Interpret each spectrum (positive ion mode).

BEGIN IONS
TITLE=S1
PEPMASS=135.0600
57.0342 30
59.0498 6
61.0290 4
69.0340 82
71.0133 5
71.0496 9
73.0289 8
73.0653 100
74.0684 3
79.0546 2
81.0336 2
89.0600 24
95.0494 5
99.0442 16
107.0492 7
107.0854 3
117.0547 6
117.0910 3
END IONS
By mass alone: 73.0653 C4H9O+, 71.0496 C4H7O+, 59.0498 C3H7O+, 57.0342 C3H5O+. It comes off at 165 s.

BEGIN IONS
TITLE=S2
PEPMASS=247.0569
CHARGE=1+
60.0814 6
70.0293 2
75.0445 2
85.0287 60 C4H5O2+
85.0650 2
86.0322 3
86.0967 7
98.9843 100 H4O4P+
113.0597 3
119.0487 2
173.0205 24 C3H10O6P+
187.0959 8
200.9832 3
201.1224 4
END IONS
Tentatively glycero-3-phospho-(1'-glycerol), O=P(O)(OCC(O)CO)OCC(O)CO (C6H15O8P, [M+H]+). It comes off at 164 s.
Ranked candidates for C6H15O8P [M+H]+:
- glycero-3-phospho-(1'-glycerol), O=P(O)(OCC(O)CO)OCC(O)CO (0.53)
- bis(1,3-dihydroxypropan-2-yl) hydrogen phosphate, O=P(O)(OC(CO)CO)OC(CO)CO (0.07)
- O=P(O)(OCC(O)CO)OC(CO)CO (0.04)
- something else (0.36)

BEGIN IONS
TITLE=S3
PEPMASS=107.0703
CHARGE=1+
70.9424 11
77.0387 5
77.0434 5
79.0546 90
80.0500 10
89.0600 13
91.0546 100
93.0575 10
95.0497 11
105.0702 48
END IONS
Likely formula C4H10O3 ([M+H]+, ion C4H11O3+). Much of the strong signal is not assigned to this ion. It comes off at 174 s.

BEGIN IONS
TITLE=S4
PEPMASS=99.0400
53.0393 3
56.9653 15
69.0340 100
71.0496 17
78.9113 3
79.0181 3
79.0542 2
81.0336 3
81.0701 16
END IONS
Unknown. It comes off at 173 s.

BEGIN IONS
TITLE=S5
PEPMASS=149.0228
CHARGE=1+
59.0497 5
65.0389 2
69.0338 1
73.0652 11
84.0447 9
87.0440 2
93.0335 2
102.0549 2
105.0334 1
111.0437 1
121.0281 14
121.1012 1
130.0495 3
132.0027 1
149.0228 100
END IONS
The ion is C8H5O3+. May be an in-source fragment. It comes off at 169 s.

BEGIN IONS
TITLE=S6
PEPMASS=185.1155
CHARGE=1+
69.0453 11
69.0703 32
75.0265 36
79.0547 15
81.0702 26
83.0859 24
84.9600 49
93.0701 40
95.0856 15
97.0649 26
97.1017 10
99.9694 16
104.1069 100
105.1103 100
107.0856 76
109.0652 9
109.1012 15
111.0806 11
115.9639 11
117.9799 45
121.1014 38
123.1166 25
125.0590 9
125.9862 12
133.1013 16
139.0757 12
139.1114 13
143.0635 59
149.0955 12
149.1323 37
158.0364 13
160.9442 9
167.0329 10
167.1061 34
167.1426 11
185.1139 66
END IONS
Losses from the precursor: H2O to 167.1061, 2 H2O to 149.0955, CH2O2 to 139.1114. By mass alone: 139.0757 C8H11O2+, 123.1166 C9H15+, 121.1014 C9H13+, 111.0806 C7H11O+, 109.1012 C8H13+, 109.0652 C7H9O+, 107.0856 C8H11+, 104.1069 C5H14NO+, 97.0649 C6H9O+, 95.0856 C7H11+, 93.0701 C7H9+. It comes off at 164 s.

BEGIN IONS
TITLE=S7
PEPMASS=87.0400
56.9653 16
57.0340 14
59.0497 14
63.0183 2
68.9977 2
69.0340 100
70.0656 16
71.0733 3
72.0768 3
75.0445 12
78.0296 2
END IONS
No confident match or formula. It comes off at 174 s.

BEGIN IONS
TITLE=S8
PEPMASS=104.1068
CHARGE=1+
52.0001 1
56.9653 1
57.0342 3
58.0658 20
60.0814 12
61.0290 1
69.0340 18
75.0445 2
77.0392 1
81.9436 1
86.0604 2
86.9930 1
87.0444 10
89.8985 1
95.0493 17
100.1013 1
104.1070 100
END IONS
The ion is C5H14NO+. May be an in-source fragment. It comes off at 174 s.

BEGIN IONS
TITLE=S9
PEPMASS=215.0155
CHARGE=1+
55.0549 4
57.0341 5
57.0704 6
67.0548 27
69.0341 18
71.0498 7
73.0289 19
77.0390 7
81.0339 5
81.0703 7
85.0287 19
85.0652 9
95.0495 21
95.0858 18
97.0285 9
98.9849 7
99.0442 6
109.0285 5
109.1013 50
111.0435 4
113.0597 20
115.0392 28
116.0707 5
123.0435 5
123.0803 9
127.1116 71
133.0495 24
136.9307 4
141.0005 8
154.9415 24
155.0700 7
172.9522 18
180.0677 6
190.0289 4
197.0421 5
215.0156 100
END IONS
The ion is C6H8NaO7+. This ion alone may not settle the call. It comes off at 163 s.

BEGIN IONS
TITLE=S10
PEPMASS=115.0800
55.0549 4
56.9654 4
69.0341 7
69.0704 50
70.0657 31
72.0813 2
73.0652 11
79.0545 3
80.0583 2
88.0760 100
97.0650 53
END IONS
Unknown. It comes off at 165 s.

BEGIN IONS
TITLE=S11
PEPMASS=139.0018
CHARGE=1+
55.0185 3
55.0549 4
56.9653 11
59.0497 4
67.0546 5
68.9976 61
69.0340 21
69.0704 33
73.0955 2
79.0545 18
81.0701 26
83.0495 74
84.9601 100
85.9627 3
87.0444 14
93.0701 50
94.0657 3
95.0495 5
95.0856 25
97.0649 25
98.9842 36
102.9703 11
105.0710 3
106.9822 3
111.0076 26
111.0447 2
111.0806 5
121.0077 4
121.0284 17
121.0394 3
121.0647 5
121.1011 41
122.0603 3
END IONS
Tentative composition C6H3O4+. This spectrum alone may not be enough to confirm it. Much of the strong signal is not assigned to this ion. It comes off at 174 s.

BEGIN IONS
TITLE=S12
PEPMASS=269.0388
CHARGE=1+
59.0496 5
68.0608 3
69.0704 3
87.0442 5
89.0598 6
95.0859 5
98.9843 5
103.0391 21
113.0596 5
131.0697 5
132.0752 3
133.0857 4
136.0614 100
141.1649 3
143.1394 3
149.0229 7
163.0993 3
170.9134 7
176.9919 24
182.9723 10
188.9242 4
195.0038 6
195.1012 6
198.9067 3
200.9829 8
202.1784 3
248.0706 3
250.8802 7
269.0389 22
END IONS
The ion is C6H15NaO8P+. This scan alone may not settle the call. It comes off at 168 s.

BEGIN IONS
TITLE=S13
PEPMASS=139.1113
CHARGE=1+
55.0185 4 C3H3O+
55.0549 3
56.9653 11
67.0545 2
68.9976 45
69.0340 21 C4H5O+
69.0705 26 C5H9+
79.0546 14 C6H7+
81.0703 21 C6H9+
83.0495 85 C5H7O+
84.0525 3
84.9600 100
87.0442 21
93.0702 49 C7H9+
94.0653 9
95.0493 4 C6H7O+
95.0858 23 C7H11+
96.0889 3
97.0287 2
97.0651 18 C6H9O+
98.9616 3
98.9845 50
102.9706 5
105.0548 5
111.0074 22
111.0203 4
111.0439 4
111.0806 3
121.0284 15
121.0393 2
121.0647 4
121.1010 34 C9H13+
122.0602 4
122.1047 4
128.0226 2
139.1114 66 precursor
END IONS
Likely formula C9H14O ([M+H]+, ion C9H15O+). It comes off at 175 s.
Ranked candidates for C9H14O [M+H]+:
- Isophorone, CC1=CC(=O)CC(C)(C)C1 (0.04)
- 7-methylocta-1,6-dien-3-one, C=CC(=O)CCC=C(C)C (0.04)
- Trans,cis-2,6-Nonadienal, CCC=CCCC=CC=O (0.03)
- something else (0.89)

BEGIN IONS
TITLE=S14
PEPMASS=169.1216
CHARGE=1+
57.0341 38 C3H5O+
67.0547 3
69.0340 100 C4H5O+
69.0704 9 C5H9+
71.0132 11 C3H3O2+
71.0496 13 C4H7O+
73.0288 6 C3H5O2+
81.0339 3
81.0705 4
83.0860 5 C6H11+
87.0445 5 C4H7O2+
93.0700 8 C7H9+
95.0859 5 C7H11+
99.0442 68 C5H7O2+
107.0856 13 C8H11+
109.1014 5 C8H13+
111.0803 13 C7H11O+
117.0545 50
123.1169 4
125.0956 7 C8H13O+
135.0648 43
135.1165 4
152.0704 5
153.0557 3
153.0756 12
153.0908 6 C9H13O2+
END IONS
Likely formula C10H16O2 ([M+H]+, ion C10H17O2+). It comes off at 164 s.

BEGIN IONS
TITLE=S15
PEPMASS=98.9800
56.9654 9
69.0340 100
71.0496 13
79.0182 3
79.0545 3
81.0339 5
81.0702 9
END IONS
Unassigned. It comes off at 172 s.

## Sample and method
Listed for the study as a whole: Bacteria, Fungi
MS platform: Q Exactive Plus
Material: building material coupon swab
Setting: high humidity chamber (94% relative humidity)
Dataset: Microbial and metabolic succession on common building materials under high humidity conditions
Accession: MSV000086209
